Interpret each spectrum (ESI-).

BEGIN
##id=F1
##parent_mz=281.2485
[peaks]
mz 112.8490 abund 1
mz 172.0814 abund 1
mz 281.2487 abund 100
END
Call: The ion is C18H33O2-. May be an in-source fragment. Eluted at 4.4 min. Energy setting: 30.

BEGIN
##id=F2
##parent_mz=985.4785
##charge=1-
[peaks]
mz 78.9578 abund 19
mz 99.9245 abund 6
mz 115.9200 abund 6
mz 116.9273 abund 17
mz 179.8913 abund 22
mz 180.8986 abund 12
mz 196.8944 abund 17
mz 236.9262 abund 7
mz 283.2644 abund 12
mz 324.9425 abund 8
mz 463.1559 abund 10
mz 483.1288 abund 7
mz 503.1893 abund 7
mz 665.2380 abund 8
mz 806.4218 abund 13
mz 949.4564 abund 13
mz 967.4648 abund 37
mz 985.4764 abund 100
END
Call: Precursor loses H2O to 967.4648, 2 H2O to 949.4564. No formula scored well. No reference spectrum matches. Eluted at 4.5 min. Energy setting: 30.

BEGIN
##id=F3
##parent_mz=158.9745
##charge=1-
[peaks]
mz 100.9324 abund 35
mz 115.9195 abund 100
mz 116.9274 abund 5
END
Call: Likely inorganic or metal-containing ion. Confidence 0.80. Eluted at 4.5 min. Energy setting: 30.

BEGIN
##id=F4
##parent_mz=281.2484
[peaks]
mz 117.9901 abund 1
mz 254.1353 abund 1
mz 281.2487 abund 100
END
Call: The ion is C18H33O2-. May be an in-source fragment. Eluted at 4.5 min. Energy setting: 30.

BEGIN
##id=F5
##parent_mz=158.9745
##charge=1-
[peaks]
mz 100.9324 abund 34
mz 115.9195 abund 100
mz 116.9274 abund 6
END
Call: Likely inorganic or metal-containing ion. Confidence 0.80. Eluted at 4.5 min. Energy setting: 30.

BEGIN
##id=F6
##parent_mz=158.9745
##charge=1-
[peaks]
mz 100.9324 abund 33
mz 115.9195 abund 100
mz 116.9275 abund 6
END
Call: Likely inorganic or metal-containing ion. Confidence 0.80. Eluted at 4.5 min. Energy setting: 30.

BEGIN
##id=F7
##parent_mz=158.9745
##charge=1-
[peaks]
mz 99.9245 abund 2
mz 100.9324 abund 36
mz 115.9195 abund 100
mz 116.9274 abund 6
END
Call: Likely inorganic or metal-containing ion. Confidence 0.80. Eluted at 4.6 min. Energy setting: 30.

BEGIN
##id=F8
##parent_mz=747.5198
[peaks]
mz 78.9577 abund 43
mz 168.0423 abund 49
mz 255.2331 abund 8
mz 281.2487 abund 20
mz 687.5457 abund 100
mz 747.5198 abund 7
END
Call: The ion is C40H76O10P-. This scan alone may not settle the call. The spectrum may be mixed. Eluted at 4.6 min. Energy setting: 30.

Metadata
Organism or sample type: Homo sapiens
Acquired on: Thermo Q Exactive HF hybrid Orbitrap
Run details: treatment: fatty acid supplementation; material: iPSC-derived cardiomyocytes; genotype: HADHA mutant; mass range: lowmz; method: reversed phase C18, negative mode; time: 12 days
Study: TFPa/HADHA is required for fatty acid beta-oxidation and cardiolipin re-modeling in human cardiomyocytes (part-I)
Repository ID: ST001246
